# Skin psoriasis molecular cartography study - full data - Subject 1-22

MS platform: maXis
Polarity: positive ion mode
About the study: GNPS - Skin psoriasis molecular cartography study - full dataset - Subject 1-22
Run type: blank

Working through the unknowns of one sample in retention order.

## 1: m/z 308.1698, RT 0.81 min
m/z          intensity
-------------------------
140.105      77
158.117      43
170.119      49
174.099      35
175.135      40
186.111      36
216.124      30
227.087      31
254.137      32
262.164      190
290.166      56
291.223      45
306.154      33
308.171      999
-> The ion is C13H26NO7+. A better scan would help confirm this.

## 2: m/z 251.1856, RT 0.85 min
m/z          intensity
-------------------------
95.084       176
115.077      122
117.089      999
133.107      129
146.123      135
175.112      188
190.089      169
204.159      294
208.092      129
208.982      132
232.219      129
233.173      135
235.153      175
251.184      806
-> Ranked ion formulas (unconfirmed): C13H23N4O+, score 0.17.

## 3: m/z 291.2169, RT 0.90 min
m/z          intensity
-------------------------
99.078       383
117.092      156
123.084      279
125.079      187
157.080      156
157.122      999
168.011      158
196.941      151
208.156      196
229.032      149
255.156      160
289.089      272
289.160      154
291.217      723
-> Tentative composition C15H31O5+.
